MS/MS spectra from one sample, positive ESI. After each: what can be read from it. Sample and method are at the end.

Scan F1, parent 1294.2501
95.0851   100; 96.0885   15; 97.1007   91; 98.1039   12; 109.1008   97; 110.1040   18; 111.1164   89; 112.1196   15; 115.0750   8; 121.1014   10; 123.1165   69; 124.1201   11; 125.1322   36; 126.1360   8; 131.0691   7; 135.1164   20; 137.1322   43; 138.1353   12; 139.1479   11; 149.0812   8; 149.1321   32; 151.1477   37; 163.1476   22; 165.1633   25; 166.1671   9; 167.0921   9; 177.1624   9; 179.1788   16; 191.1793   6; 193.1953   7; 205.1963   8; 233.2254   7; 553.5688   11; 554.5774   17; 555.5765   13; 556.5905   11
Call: Low-mass fragments fit 109.1008 C8H13+, 97.1007 C7H13+, 95.0851 C7H11+. tR 1900 s.

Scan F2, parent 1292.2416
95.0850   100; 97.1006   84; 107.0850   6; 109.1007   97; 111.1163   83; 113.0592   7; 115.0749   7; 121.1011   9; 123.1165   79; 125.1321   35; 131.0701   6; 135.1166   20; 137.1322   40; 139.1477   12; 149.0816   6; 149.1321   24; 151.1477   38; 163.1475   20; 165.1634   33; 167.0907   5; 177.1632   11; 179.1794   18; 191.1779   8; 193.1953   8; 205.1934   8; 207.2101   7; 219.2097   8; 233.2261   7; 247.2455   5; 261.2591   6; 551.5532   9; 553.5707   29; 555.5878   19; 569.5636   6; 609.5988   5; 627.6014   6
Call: Low-mass fragments fit 109.1007 C8H13+, 97.1006 C7H13+, 95.0850 C7H11+. tR 1907 s.

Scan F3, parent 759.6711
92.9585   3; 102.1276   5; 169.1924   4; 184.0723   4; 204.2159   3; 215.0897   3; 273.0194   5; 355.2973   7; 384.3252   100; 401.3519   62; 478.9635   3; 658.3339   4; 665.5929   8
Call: Tentative formulas, best first: C44H92N2O5P+, score 0.26. tR 1909 s.

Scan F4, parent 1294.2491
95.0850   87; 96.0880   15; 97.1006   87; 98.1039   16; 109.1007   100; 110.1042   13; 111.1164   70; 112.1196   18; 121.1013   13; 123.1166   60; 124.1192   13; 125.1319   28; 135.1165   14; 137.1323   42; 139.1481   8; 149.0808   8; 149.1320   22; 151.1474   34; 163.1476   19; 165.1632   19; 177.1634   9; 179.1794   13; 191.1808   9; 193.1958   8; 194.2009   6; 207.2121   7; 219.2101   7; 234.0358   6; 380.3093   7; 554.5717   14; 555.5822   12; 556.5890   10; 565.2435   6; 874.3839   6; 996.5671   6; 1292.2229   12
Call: Low-mass fragments fit 109.1007 C8H13+, 97.1006 C7H13+, 95.0850 C7H11+. tR 1909 s.

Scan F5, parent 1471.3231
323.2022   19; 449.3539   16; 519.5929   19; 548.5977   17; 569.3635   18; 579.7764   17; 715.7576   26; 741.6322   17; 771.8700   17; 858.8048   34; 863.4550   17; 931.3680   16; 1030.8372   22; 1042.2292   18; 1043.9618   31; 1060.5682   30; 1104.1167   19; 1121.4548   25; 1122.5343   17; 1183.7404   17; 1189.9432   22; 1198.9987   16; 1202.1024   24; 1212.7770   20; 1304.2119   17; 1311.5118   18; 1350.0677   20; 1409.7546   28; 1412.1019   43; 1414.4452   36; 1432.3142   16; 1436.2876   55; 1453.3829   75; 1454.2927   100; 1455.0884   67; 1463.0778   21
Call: Neutral losses: NH3 to 1454.2927, H2O + NH3 to 1436.2876. tR 1896 s.

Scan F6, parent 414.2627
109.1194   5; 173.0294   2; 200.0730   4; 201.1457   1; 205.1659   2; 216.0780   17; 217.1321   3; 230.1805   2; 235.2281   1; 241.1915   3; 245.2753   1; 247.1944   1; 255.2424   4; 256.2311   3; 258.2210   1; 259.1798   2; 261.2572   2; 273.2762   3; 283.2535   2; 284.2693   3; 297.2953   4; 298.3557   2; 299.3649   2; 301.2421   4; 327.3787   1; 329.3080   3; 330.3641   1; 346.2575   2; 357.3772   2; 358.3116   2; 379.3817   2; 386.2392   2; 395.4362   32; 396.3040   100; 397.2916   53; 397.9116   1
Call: Ion formula C25H36NO4+; adduct and structure open. This scan alone may not settle the call. Some main peaks are unassigned, so the spectrum may be mixed. tR 1905 s.

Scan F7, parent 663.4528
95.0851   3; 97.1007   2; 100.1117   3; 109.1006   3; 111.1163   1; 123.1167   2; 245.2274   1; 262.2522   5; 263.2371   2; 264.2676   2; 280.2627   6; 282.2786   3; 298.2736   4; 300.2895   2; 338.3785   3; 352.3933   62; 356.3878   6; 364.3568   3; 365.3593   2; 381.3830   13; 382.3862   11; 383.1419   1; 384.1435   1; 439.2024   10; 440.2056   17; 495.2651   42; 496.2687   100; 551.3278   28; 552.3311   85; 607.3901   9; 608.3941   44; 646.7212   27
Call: Ion formula C42H64O4P+; adduct and structure open. tR 1895 s.

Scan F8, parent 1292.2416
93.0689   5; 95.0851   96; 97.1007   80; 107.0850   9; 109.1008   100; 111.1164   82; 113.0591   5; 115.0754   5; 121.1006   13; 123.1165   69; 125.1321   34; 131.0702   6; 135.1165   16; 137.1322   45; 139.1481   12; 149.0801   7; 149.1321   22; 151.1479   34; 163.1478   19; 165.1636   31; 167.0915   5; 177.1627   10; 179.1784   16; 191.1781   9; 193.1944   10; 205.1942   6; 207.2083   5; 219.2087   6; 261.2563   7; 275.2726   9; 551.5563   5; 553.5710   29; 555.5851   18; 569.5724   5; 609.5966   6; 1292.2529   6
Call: Low-mass fragments fit 111.1164 C8H15+, 109.1008 C8H13+, 95.0851 C7H11+. tR 1899 s.

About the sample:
Source given for the study: soil microbial community
Acquired on: LTQ Orbitrap Velos Pro
Preparation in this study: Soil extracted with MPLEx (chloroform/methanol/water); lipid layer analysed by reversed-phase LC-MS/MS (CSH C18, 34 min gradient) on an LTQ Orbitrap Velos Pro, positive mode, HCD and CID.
This injection: time: 90 min after wet-up; method: LC-MS/MS positive mode, reversed-phase lipidomics; treatment: rewetting with water to 19% gravimetric water; material: arid grassland soil
Data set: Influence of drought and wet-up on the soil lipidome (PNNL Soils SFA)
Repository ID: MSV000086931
